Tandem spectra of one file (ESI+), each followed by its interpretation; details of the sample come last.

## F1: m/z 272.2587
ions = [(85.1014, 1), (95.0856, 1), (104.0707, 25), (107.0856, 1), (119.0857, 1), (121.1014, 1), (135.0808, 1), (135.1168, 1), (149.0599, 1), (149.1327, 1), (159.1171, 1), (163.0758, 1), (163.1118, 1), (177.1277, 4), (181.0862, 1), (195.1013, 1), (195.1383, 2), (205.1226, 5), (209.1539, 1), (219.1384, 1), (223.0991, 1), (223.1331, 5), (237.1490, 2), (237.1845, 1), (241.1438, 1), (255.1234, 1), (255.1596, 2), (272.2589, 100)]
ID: C16H34NO2+; most likely C16H33NO2 as [M+H]+. No structure assigned. (p = 0.78). Eluted at 9.1 min.
Peak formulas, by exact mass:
  85.1014 C6H13+ loss of C10H21NO2
  104.0707 C4H10NO2+ loss of C12H24
  121.1014 C9H13+ loss of C7H21NO2
  135.1168 C10H15+ loss of C6H19NO2
  149.1327 C11H17+ loss of C5H17NO2
  272.2589 C16H34NO2+ (precursor)

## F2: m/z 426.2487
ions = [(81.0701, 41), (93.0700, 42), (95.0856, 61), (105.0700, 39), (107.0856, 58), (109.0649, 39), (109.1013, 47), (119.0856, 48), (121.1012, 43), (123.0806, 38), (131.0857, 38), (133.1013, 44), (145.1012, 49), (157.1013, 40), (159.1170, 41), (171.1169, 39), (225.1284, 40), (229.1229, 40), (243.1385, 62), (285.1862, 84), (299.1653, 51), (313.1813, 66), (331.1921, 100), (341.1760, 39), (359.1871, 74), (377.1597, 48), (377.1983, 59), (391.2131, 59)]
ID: C22H36NO7+; most likely C22H32O7 as [M+NH4]+. No structure assigned. (p = 0.97). Eluted at 9.2 min.
Peak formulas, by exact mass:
  81.0701 C6H9+
  93.0700 C7H9+
  95.0856 C7H11+
  105.0700 C8H9+
  107.0856 C8H11+
  109.0649 C7H9O+
  109.1013 C8H13+
  119.0856 C9H11+
  121.1012 C9H13+
  123.0806 C8H11O+
  131.0857 C10H11+
  157.1013 C12H13+
  159.1170 C12H15+
  171.1169 C13H15+
  225.1284 C16H17O+
  229.1229 C15H17O2+ loss of C7H19NO5
  285.1862 C19H25O2+ loss of C3H11NO5
  299.1653 C19H23O3+ loss of C3H13NO4
  341.1760 C21H25O4+ loss of CH11NO3
  391.2131 C22H31O6+ loss of H2O + NH3

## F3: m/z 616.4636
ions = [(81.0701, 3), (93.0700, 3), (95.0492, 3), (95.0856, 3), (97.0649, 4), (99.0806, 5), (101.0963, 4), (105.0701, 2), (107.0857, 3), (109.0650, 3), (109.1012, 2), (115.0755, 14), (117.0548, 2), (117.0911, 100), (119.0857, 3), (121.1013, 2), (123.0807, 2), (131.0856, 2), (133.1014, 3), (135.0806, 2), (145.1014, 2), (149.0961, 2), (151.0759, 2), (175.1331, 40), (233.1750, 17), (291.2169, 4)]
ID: [M+NH4]+ of C30H62O11; probably PPG (10), CC(O)COC(C)COC(C)COC(C)COC(C)COC(C)COC(C)COC(C)COC(C)COC(C)CO or a near isomer. Likely class: Organooxygen compounds. (p = 0.87). Eluted at 9.2 min.
Chance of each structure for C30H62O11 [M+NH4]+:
  PPG (10), CC(O)COC(C)COC(C)COC(C)COC(C)COC(C)COC(C)COC(C)COC(C)COC(C)CO, p=0.22
  something else, p=0.78
Peak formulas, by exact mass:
  99.0806 C6H11O+
  101.0963 C6H13O+
  115.0755 C6H11O2+
  117.0911 C6H13O2+
  175.1331 C9H19O3+
  233.1750 C12H25O4+

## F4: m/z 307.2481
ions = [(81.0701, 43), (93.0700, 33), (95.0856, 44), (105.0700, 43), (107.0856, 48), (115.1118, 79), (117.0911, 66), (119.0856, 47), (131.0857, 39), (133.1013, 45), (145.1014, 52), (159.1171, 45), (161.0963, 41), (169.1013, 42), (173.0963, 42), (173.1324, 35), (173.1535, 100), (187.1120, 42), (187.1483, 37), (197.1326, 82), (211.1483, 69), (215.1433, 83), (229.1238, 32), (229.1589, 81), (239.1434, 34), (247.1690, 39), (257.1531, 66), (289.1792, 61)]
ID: The ion is C16H35O5+. A better scan would help confirm this. Eluted at 9.2 min.

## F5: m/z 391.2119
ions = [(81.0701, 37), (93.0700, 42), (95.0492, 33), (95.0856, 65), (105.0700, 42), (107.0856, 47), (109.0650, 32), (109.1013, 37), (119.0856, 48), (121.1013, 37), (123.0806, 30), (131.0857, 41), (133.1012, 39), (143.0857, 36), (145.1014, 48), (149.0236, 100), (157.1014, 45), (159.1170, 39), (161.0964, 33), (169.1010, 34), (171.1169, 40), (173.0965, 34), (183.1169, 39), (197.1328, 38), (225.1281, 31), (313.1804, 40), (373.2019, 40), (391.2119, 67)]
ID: The ion is C22H31O6+. A better scan would help confirm this. (p = 0.98). Eluted at 9.2 min.
Peak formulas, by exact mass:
  81.0701 C6H9+
  93.0700 C7H9+
  95.0492 C6H7O+
  95.0856 C7H11+
  105.0700 C8H9+
  107.0856 C8H11+
  109.0650 C7H9O+
  109.1013 C8H13+
  119.0856 C9H11+
  121.1013 C9H13+
  123.0806 C8H11O+
  131.0857 C10H11+
  143.0857 C11H11+
  149.0236 C8H5O3+
  157.1014 C12H13+
  159.1170 C12H15+
  161.0964 C11H13O+
  169.1010 C13H13+
  171.1169 C13H15+
  173.0965 C12H13O+
  183.1169 C14H15+
  197.1328 C15H17+ loss of C7H14O6
  225.1281 C16H17O+ loss of C6H14O5
  313.1804 C20H25O3+ loss of C2H6O3
  373.2019 C22H29O5+ loss of H2O
  391.2119 C22H31O6+ (precursor)

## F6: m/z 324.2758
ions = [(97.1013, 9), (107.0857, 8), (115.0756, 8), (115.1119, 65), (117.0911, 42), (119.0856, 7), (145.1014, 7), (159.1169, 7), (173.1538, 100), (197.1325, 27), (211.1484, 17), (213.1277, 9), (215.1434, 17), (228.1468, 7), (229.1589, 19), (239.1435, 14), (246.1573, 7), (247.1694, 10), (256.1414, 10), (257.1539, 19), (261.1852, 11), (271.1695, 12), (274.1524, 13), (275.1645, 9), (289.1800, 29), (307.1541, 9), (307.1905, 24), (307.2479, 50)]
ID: Low-mass fragments fit 119.0856 C9H11+, 117.0911 C6H13O2+, 115.1119 C7H15O+, 115.0756 C6H11O2+, 107.0857 C8H11+, 97.1013 C7H13+. No confident formula. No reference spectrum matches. Eluted at 9.2 min.

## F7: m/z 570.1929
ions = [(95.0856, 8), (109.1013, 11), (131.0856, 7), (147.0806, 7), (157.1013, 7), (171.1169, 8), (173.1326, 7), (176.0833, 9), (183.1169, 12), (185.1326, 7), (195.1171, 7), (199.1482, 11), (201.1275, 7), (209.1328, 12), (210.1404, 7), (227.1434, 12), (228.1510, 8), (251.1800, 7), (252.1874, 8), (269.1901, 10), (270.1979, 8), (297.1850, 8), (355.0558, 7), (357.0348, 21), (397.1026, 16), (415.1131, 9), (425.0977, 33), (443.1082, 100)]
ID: Low-mass fragments fit 173.1326 C13H17+, 171.1169 C13H15+, 157.1013 C12H13+, 131.0856 C10H11+, 109.1013 C8H13+, 95.0856 C7H11+. No confident formula. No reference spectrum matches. Eluted at 9.4 min.

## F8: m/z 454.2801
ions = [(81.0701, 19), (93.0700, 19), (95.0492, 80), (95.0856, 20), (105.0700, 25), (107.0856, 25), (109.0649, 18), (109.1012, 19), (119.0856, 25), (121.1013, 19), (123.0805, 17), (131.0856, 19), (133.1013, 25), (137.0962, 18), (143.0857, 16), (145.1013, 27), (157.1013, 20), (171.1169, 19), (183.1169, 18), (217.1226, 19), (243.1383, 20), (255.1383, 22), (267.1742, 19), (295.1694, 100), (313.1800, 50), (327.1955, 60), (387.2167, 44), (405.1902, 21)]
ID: C24H40NO7+; most likely C24H36O7 as [M+NH4]+. No structure assigned. (p = 0.99). Eluted at 9.5 min.
Peak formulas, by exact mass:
  81.0701 C6H9+
  93.0700 C7H9+
  95.0492 C6H7O+
  95.0856 C7H11+
  105.0700 C8H9+
  107.0856 C8H11+
  109.0649 C7H9O+
  109.1012 C8H13+
  119.0856 C9H11+
  121.1013 C9H13+
  123.0805 C8H11O+
  131.0856 C10H11+
  137.0962 C9H13O+
  143.0857 C11H11+
  157.1013 C12H13+
  171.1169 C13H15+
  183.1169 C14H15+
  217.1226 C14H17O2+
  243.1383 C16H19O2+
  327.1955 C21H27O3+ loss of C3H13NO4
  387.2167 C23H31O5+ loss of CH9NO2

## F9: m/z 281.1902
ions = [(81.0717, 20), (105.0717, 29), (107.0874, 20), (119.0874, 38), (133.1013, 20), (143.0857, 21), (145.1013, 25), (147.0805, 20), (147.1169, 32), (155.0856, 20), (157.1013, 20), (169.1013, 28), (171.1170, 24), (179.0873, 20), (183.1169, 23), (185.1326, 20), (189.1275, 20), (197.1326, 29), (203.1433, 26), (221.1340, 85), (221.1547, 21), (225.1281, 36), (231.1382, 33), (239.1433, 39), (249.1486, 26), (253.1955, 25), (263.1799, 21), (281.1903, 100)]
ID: The ion is C20H25O+. (p = 1.00). Eluted at 9.5 min.
Peak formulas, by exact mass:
  143.0857 C11H11+ loss of C9H14O
  147.0805 C10H11O+ loss of C10H14
  147.1169 C11H15+ loss of C9H10O
  155.0856 C12H11+ loss of C8H14O
  157.1013 C12H13+ loss of C8H12O
  169.1013 C13H13+ loss of C7H12O
  171.1170 C13H15+ loss of C7H10O
  183.1169 C14H15+ loss of C6H10O
  185.1326 C14H17+ loss of C6H8O
  189.1275 C13H17O+ loss of C7H8
  197.1326 C15H17+ loss of C5H8O
  203.1433 C14H19O+ loss of C6H6
  225.1281 C16H17O+ loss of C4H8
  239.1433 C17H19O+ loss of C3H6
  253.1955 C19H25+ loss of CO
  263.1799 C20H23+ loss of H2O
  281.1903 C20H25O+ (precursor)

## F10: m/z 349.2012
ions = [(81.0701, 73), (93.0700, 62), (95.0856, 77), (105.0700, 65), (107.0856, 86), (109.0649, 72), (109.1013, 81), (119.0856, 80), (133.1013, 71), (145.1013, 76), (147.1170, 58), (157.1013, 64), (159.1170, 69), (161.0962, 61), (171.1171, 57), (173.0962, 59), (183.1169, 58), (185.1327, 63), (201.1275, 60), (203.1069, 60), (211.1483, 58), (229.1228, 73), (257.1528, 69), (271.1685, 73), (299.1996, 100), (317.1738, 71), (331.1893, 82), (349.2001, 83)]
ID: C20H29O5+; most likely C20H28O5 as [M+H]+. No structure assigned. (p = 0.83). Eluted at 9.5 min.
Chance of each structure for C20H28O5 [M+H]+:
  CC(C)C12C=C3C(O)CC4C5(C)CCC(OC5=O)C4(C)C3(CC1)OO2, p=0.06
  CC1=CC(OO)CC(C)=CC2OC(=O)C(C)=C2CCC2(C)OC2CC1, p=0.04
  CC1=CC(=O)CC(C)CC2OC(=O)C(C)=C3CCC(C)(CC1)C32OO, p=0.04
  something else, p=0.86
Peak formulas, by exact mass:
  81.0701 C6H9+
  93.0700 C7H9+
  95.0856 C7H11+
  105.0700 C8H9+
  107.0856 C8H11+
  109.0649 C7H9O+
  109.1013 C8H13+
  119.0856 C9H11+
  147.1170 C11H15+
  157.1013 C12H13+ loss of C8H16O5
  159.1170 C12H15+ loss of C8H14O5
  161.0962 C11H13O+ loss of C9H16O4
  171.1171 C13H15+ loss of C7H14O5
  173.0962 C12H13O+ loss of C8H16O4
  183.1169 C14H15+ loss of C6H14O5
  185.1327 C14H17+ loss of C6H12O5
  201.1275 C14H17O+ loss of C6H12O4
  203.1069 C13H15O2+ loss of C7H14O3
  211.1483 C16H19+ loss of C4H10O5
  229.1228 C15H17O2+ loss of C5H12O3
  349.2001 C20H29O5+ (precursor)

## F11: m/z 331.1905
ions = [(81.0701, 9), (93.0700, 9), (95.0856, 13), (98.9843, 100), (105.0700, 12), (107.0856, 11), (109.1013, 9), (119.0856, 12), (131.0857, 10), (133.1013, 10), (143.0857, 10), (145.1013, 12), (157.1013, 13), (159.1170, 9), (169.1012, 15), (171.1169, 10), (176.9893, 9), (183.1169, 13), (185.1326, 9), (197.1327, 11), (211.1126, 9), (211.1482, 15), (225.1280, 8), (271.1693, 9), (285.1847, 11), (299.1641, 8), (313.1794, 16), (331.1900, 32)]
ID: The ion is C20H27O4+. (p = 1.00). Eluted at 9.5 min.
Chance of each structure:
  CC(C)C12C=C3C(O)CC4C5(C)CCC(OC5=O)C4(C)C3(CC1)OO2 as [M+H-H2O]+, p=0.06
  C=C1C2CCC3(C4CC5C6(C)CCCC5(C(OC6=O)O4)C3C2)C1O as [M+H]+, p=0.05
  something else, p=0.89
Peak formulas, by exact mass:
  81.0701 C6H9+
  93.0700 C7H9+
  95.0856 C7H11+
  105.0700 C8H9+
  107.0856 C8H11+
  109.1013 C8H13+
  119.0856 C9H11+
  131.0857 C10H11+
  143.0857 C11H11+ loss of C9H16O4
  157.1013 C12H13+ loss of C8H14O4
  159.1170 C12H15+ loss of C8H12O4
  169.1012 C13H13+ loss of C7H14O4
  171.1169 C13H15+ loss of C7H12O4
  183.1169 C14H15+ loss of C6H12O4
  185.1326 C14H17+ loss of C6H10O4
  197.1327 C15H17+ loss of C5H10O4
  211.1126 C15H15O+ loss of C5H12O3
  211.1482 C16H19+ loss of C4H8O4
  225.1280 C16H17O+ loss of C4H10O3
  271.1693 C18H23O2+ loss of C2H4O2
  285.1847 C19H25O2+ loss of CH2O2
  299.1641 C19H23O3+ loss of CH4O
  313.1794 C20H25O3+ loss of H2O
  331.1900 C20H27O4+ (precursor)

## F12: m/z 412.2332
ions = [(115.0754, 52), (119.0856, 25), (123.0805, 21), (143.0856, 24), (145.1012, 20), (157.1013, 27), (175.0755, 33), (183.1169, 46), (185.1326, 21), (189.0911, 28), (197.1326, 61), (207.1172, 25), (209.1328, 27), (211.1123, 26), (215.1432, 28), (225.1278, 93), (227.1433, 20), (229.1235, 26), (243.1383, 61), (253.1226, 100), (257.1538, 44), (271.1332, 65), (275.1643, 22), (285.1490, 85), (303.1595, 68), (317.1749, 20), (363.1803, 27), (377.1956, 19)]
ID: C21H34NO7+; most likely C21H30O7 as [M+NH4]+. No structure assigned. (p = 0.96). Eluted at 9.6 min.
Peak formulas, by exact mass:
  115.0754 C6H11O2+
  119.0856 C9H11+
  123.0805 C8H11O+
  143.0856 C11H11+
  157.1013 C12H13+
  175.0755 C11H11O2+
  183.1169 C14H15+
  185.1326 C14H17+
  189.0911 C12H13O2+
  197.1326 C15H17+
  207.1172 C16H15+
  209.1328 C16H17+
  211.1123 C15H15O+
  215.1432 C15H19O+ loss of C6H15NO6
  225.1278 C16H17O+ loss of C5H17NO6
  275.1643 C17H23O3+ loss of C4H11NO4
  285.1490 C18H21O3+ loss of C3H13NO4
  303.1595 C18H23O4+ loss of C3H11NO3
  317.1749 C19H25O4+ loss of C2H9NO3
  363.1803 C20H27O6+ loss of CH7NO
  377.1956 C21H29O6+ loss of H2O + NH3

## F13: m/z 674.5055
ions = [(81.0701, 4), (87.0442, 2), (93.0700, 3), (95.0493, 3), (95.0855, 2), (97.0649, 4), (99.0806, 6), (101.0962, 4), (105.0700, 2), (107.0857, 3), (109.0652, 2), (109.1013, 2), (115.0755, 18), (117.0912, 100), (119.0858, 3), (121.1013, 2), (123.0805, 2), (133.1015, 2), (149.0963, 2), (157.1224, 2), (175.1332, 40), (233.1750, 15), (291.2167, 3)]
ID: [M+NH4]+ of C33H68O12; best candidate, uncertain: PPG (11), CC(O)COC(C)COC(C)COC(C)COC(C)COC(C)COC(C)COC(C)COC(C)COC(C)COC(C)CO. Likely class: Organooxygen compounds. (p = 0.68). Eluted at 9.6 min.
Chance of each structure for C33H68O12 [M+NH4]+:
  PPG (11), CC(O)COC(C)COC(C)COC(C)COC(C)COC(C)COC(C)COC(C)COC(C)COC(C)COC(C)CO, p=0.68
  something else, p=0.32
Peak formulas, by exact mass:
  99.0806 C6H11O+
  115.0755 C6H11O2+
  117.0912 C6H13O2+
  175.1332 C9H19O3+
  233.1750 C12H25O4+

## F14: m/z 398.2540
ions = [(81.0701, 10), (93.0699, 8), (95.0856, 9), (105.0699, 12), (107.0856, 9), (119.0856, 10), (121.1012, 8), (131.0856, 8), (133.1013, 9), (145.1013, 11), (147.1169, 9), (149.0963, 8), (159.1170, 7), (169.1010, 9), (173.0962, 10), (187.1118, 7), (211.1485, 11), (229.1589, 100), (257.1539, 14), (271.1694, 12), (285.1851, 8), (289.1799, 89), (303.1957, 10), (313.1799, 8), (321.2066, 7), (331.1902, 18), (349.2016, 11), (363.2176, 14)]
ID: C21H36NO6+; most likely C21H32O6 as [M+NH4]+. No structure assigned. (p = 0.97). Eluted at 9.7 min.
Peak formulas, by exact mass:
  81.0701 C6H9+
  93.0699 C7H9+
  95.0856 C7H11+
  105.0699 C8H9+
  107.0856 C8H11+
  119.0856 C9H11+
  121.1012 C9H13+
  131.0856 C10H11+
  147.1169 C11H15+
  149.0963 C10H13O+
  159.1170 C12H15+
  169.1010 C13H13+
  173.0962 C12H13O+
  187.1118 C13H15O+
  211.1485 C16H19+ loss of C5H17NO6
  271.1694 C18H23O2+ loss of C3H13NO4
  285.1851 C19H25O2+ loss of C2H11NO4
  289.1799 C18H25O3+ loss of C3H11NO3
  303.1957 C19H27O3+ loss of C2H9NO3
  313.1799 C20H25O3+ loss of CH11NO3
  321.2066 C19H29O4+ loss of C2H7NO2
  331.1902 C20H27O4+ loss of CH9NO2
  349.2016 C20H29O5+ loss of CH7NO
  363.2176 C21H31O5+ loss of H2O + NH3

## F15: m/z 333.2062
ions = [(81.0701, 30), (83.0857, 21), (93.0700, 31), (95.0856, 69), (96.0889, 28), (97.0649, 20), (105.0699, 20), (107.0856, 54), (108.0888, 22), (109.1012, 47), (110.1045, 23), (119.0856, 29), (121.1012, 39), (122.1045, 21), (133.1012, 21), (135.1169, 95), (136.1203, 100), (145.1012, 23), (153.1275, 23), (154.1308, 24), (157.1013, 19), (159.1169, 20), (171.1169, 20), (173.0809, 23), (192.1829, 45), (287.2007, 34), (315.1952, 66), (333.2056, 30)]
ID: C20H29O4+; most likely C20H28O4 as [M+H]+. No structure assigned. (p = 0.78). Eluted at 9.8 min.
Peak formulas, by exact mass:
  81.0701 C6H9+
  83.0857 C6H11+
  93.0700 C7H9+
  95.0856 C7H11+
  97.0649 C6H9O+
  105.0699 C8H9+
  107.0856 C8H11+
  109.1012 C8H13+
  119.0856 C9H11+
  121.1012 C9H13+
  135.1169 C10H15+ loss of C10H14O4
  153.1275 C10H17O+ loss of C10H12O3
  157.1013 C12H13+ loss of C8H16O4
  159.1169 C12H15+ loss of C8H14O4
  171.1169 C13H15+ loss of C7H14O4
  173.0809 C8H13O4+ loss of C12H16
  287.2007 C19H27O2+ loss of CH2O2
  315.1952 C20H27O3+ loss of H2O
  333.2056 C20H29O4+ (precursor)

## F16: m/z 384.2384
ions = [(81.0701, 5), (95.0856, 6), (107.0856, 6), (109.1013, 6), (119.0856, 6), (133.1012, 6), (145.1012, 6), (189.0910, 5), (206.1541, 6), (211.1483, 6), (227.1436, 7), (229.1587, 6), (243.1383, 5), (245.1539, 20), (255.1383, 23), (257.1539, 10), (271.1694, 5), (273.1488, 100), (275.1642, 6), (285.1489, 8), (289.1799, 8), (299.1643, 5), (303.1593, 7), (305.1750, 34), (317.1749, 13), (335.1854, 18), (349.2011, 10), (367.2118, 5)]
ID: Tentative composition C20H34NO6+. (p = 0.81). Eluted at 9.8 min.
Peak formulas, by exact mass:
  81.0701 C6H9+
  95.0856 C7H11+
  107.0856 C8H11+
  109.1013 C8H13+
  119.0856 C9H11+
  189.0910 C12H13O2+ loss of C8H21NO4
  206.1541 C13H20NO+ loss of C7H14O5
  211.1483 C16H19+ loss of C4H15NO6
  255.1383 C17H19O2+ loss of C3H15NO4
  257.1539 C17H21O2+ loss of C3H13NO4
  271.1694 C18H23O2+ loss of C2H11NO4
  273.1488 C17H21O3+ loss of C3H13NO3
  275.1642 C17H23O3+ loss of C3H11NO3
  285.1489 C18H21O3+ loss of C2H13NO3
  289.1799 C18H25O3+ loss of C2H9NO3
  299.1643 C19H23O3+ loss of CH11NO3
  303.1593 C18H23O4+ loss of C2H11NO2
  305.1750 C18H25O4+ loss of C2H9NO2
  317.1749 C19H25O4+ loss of CH9NO2
  335.1854 C19H27O5+ loss of CH7NO
  349.2011 C20H29O5+ loss of H2O + NH3
  367.2118 C20H31O6+ loss of NH3

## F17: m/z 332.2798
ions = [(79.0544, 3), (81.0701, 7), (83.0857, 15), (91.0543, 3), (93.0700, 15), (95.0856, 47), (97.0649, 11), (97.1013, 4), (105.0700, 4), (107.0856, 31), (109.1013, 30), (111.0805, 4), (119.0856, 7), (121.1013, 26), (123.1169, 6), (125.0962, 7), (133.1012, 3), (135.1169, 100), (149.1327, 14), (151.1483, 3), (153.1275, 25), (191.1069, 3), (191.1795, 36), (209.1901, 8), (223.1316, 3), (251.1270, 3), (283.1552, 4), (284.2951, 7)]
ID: C18H38NO4+; most likely C18H34O4 as [M+NH4]+. No structure assigned. (p = 0.88). Eluted at 9.8 min.
Chance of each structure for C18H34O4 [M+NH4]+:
  CC(C)CC(C)(C#CC(C)(CC(C)C)OCCO)OCCO, p=0.29
  something else, p=0.71
Peak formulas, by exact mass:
  81.0701 C6H9+
  83.0857 C6H11+
  93.0700 C7H9+
  95.0856 C7H11+
  97.0649 C6H9O+
  107.0856 C8H11+
  109.1013 C8H13+
  111.0805 C7H11O+
  119.0856 C9H11+
  121.1013 C9H13+
  123.1169 C9H15+
  125.0962 C8H13O+
  135.1169 C10H15+ loss of C8H23NO4
  149.1327 C11H17+ loss of C7H21NO4
  153.1275 C10H17O+ loss of C8H21NO3

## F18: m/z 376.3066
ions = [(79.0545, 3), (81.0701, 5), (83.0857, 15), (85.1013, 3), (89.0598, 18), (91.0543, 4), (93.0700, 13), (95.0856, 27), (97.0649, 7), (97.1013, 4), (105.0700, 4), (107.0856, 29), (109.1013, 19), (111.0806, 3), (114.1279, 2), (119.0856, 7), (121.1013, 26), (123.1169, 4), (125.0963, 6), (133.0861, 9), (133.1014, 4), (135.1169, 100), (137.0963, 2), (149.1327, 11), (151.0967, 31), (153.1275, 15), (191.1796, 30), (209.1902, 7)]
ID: Formula candidates: C20H42NO5+ (score 0.52, explains 97%). Assuming C20H42NO5+: peaks explained: 191.1796 C14H23+, 153.1275 C10H17O+, 151.0967 C6H15O4+, 149.1327 C11H17+, 135.1169 C10H15+, 125.0963 C8H13O+, 123.1169 C9H15+, 121.1013 C9H13+, 119.0856 C9H11+, 109.1013 C8H13+, 107.0856 C8H11+, 105.0700 C8H9+, 97.0649 C6H9O+, 95.0856 C7H11+, 93.0700 C7H9+, 83.0857 C6H11+, 81.0701 C6H9+. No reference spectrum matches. Eluted at 9.8 min.

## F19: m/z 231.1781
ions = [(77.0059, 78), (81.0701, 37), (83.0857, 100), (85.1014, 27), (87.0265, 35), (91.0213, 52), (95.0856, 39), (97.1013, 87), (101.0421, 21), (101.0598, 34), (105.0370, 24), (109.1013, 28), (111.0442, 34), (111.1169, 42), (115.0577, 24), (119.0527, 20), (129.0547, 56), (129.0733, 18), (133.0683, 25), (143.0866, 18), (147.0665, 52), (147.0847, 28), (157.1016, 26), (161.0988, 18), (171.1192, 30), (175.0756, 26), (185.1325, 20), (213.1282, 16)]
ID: Low-mass fragments fit 111.1169 C8H15+, 97.1013 C7H13+, 85.1014 C6H13+, 83.0857 C6H11+. Formula candidates: C13H27OS+ (score 0.49, explains 63%). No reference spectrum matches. Eluted at 9.9 min.

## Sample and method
Source given for the study: environmental samples
Instrument: Q Exactive
Study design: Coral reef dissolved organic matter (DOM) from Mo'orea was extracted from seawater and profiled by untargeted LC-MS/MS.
Material: seawater DOM (PPL extract)
Setting: coral reef, Mo'orea
Method: Q Exactive LC-MS/MS, PPL extract
Project: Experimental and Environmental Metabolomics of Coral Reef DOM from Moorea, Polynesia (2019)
